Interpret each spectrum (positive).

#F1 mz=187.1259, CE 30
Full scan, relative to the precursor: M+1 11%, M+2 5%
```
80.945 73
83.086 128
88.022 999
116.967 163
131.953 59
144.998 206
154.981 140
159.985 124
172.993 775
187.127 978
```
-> C9H19N2S+; most likely C9H18N2S as [M+H]+. No structure assigned. Retention 27.2 min.

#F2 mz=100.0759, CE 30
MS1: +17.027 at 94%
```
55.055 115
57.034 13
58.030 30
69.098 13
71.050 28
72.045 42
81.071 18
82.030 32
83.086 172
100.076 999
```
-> Tentative composition C5H10NO+. Retention 27.2 min.

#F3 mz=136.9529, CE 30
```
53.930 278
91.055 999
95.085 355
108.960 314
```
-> Likely iron adduct ion: FeCH5O4+. This scan alone may not settle the call. Retention 27.2 min.

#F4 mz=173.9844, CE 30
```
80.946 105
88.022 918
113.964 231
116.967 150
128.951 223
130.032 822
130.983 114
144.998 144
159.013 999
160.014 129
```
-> Likely inorganic or metal-containing ion. This scan alone may not settle the call. Retention 27.2 min.

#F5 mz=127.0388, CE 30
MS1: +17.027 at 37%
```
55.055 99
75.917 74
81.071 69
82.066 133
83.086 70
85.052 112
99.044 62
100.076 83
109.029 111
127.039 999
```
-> Tentative composition C6H7O3+. Retention 27.2 min.

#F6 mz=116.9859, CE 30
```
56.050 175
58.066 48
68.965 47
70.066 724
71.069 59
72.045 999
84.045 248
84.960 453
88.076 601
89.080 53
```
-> Losses from the precursor: CH4O to 84.960. No confident formula. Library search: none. Retention 27.3 min.

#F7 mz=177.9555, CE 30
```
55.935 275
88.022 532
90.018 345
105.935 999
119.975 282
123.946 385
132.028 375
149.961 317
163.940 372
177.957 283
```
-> Likely inorganic or metal-containing ion. Retention 27.3 min.

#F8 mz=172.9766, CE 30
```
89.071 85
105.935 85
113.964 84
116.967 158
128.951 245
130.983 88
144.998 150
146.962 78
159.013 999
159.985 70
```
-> Likely inorganic or metal-containing ion. Retention 27.3 min.

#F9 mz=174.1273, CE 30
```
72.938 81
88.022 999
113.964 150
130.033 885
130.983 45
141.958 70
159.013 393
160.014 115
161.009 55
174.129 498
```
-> Tentative composition C12H16N+. This spectrum alone may not be enough to confirm it. Much of the strong signal is not assigned to this ion. Retention 27.3 min.

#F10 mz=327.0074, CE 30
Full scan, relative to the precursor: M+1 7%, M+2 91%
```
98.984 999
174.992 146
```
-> Tentative composition C9H19Cl3O4P+. Retention 27.3 min.
Possible structures for C9H18Cl3O4P [M+H]+ (probability): Tris(2-chloropropyl) phosphate, CC(Cl)COP(=O)(OCC(C)Cl)OCC(C)Cl 0.19; Tris(1-chloro-2-propyl)phosphate, CC(CCl)OP(=O)(OC(C)CCl)OC(C)CCl 0.17; bis(1-chloropropan-2-yl) 2-chloropropyl phosphate, CC(Cl)COP(=O)(OC(C)CCl)OC(C)CCl 0.06; 1-chloropropan-2-yl bis(2-chloropropyl) phosphate, CC(Cl)COP(=O)(OCC(C)Cl)OC(C)CCl 0.04; Tris(3-chloropropyl) phosphate, O=P(OCCCCl)(OCCCCl)OCCCCl 0.04; none of these 0.50

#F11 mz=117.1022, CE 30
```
56.050 130 C3H6N+ (loss of C2H7NO)
59.985 74
70.066 425 C4H8N+ (loss of CH5NO)
71.050 88 C4H7O+ (loss of CH6N2)
72.045 999 C3H6NO+ (loss of C2H7N)
84.045 124
84.960 599
88.076 432 C4H10NO+ (loss of CH3N)
117.102 82 precursor
```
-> C5H13N2O+; most likely C5H12N2O as [M+H]+. No structure assigned. The spectrum may be mixed. Retention 27.3 min.
Possible structures for C5H12N2O [M+H]+ (probability): Tetramethylurea, CN(C)C(=O)N(C)C 0.56; none of these 0.44

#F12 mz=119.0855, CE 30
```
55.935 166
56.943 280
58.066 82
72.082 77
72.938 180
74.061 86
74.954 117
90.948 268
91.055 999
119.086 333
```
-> Ion formula C9H11+; adduct and structure open. Possibly formed in the source. Retention 27.3 min.

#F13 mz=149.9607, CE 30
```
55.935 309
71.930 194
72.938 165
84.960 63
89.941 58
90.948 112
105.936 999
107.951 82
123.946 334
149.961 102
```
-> Likely inorganic or metal-containing ion. Retention 27.3 min.

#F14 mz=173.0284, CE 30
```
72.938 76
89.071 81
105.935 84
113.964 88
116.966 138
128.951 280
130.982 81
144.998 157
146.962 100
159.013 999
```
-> Likely inorganic or metal-containing ion. Retention 27.3 min.

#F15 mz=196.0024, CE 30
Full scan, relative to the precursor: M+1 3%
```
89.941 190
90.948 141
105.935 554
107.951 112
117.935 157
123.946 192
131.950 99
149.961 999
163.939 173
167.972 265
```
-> Likely inorganic or metal-containing ion. Retention 27.3 min.

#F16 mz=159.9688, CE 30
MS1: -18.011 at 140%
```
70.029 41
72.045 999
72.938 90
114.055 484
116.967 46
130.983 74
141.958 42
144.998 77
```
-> Likely inorganic or metal-containing ion. This scan alone may not settle the call. Retention 27.3 min.

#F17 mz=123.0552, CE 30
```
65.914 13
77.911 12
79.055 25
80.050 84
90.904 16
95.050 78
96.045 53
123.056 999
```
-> [M+H]+ of C6H6N2O; best candidate, uncertain: Nicotinamide, NC(=O)c1cccnc1. Retention 27.3 min.

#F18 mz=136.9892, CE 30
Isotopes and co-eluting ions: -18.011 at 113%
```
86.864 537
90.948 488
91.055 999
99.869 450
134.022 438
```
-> Likely inorganic or metal-containing ion. This scan alone may not settle the call. Retention 27.3 min.

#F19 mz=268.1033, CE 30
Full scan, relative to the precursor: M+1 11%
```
136.062 999 C5H6N5+
268.106 50 precursor
```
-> [M+H]+ of C10H13N5O4; best candidate, uncertain: Adenosine, Nc1ncnc2c1ncn2C1OC(CO)C(O)C1O. Class: Purine nucleosides. Retention 27.3 min.
Possible structures for C10H13N5O4 [M+H]+ (probability): Adenosine, Nc1ncnc2c1ncn2C1OC(CO)C(O)C1O 0.54; none of these 0.46

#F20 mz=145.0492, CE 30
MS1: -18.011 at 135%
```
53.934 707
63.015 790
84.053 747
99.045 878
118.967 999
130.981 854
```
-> Ion formula C6H9O4+; adduct and structure open. Much of the strong signal is not assigned to this ion. Retention 27.3 min.

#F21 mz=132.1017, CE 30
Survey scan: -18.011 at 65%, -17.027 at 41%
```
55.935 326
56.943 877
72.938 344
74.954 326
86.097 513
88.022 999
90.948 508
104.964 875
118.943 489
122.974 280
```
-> Ion formula C6H14NO2+; adduct and structure open. Much of the strong signal is not assigned to this ion. Retention 27.3 min.

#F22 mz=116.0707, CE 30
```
56.050 228 C3H6N+ (loss of C2H4O2)
62.025 40
70.066 999 C4H8N+ (loss of CH2O2)
71.050 128 C4H7O+ (loss of CH3NO)
72.045 421 C3H6NO+ (loss of C2H4O)
84.045 391 C4H6NO+ (loss of CH4O)
84.960 333
88.076 862 C4H10NO+ (loss of CO)
99.044 103 C5H7O2+ (loss of NH3)
116.071 676 precursor
```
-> C5H10NO2+; most likely C5H9NO2 as [M+H]+. No structure assigned. Retention 27.4 min.

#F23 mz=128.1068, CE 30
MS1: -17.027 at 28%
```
55.055 323 C4H7+ (loss of C3H7NO)
61.002 227
70.066 310 C4H8N+ (loss of C3H6O)
71.031 244
82.066 999 C5H8N+ (loss of C2H6O)
83.086 426 C6H11+ (loss of CH3NO)
100.076 406 C5H10NO+ (loss of C2H4)
```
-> C7H14NO+; most likely C7H13NO as [M+H]+. No structure assigned. Retention 27.4 min.
Possible structures for C7H13NO [M+H]+ (probability): N-Cyclohexylformamide, O=CNC1CCCCC1 0.27; none of these 0.73

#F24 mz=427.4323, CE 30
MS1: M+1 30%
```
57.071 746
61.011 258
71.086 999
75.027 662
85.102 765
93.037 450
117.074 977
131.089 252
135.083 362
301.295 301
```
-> Small ions: 85.102 C6H13+, 71.086 C5H11+. No confident formula. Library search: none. Retention 27.4 min.

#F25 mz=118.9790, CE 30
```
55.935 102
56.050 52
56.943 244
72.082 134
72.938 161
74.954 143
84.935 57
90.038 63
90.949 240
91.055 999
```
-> Likely inorganic or metal-containing ion. The spectrum may be mixed. Retention 27.4 min.

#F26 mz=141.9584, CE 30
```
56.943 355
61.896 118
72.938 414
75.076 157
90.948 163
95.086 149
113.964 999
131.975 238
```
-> Likely inorganic or metal-containing ion. Retention 27.4 min.

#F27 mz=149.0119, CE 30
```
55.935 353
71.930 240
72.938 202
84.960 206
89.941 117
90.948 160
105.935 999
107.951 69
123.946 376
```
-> Likely inorganic or metal-containing ion. Retention 27.5 min.

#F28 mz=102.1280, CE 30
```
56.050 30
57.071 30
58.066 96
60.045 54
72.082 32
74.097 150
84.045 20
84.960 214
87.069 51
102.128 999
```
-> Tentative composition C6H16N+. Retention 27.5 min.

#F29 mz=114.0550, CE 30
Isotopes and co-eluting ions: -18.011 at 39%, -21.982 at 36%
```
55.019 276 C3H3O+ (loss of C2H5NO)
68.050 909 C4H6N+ (loss of CH2O2)
69.071 855
70.029 638 C3H4NO+ (loss of C2H4O)
72.938 479
79.055 540
82.030 999 C4H4NO+ (loss of CH4O)
86.061 495 C4H8NO+ (loss of CO)
97.065 276
107.970 304
```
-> Tentative composition C5H8NO2+. Retention 27.5 min.

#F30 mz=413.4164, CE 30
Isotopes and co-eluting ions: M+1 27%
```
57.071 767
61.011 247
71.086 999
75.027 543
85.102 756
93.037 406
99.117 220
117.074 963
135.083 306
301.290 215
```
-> Small ions: 99.117 C7H15+, 85.102 C6H13+, 71.086 C5H11+. No confident formula. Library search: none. Retention 27.5 min.

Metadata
Organism: Homo sapiens
Instrument: Agilent 6545 QTOF
Extract: 80% methanol
Material: breast cancer cells
Strain: MDA-MB-231
Genotype: control (empty vector)
Run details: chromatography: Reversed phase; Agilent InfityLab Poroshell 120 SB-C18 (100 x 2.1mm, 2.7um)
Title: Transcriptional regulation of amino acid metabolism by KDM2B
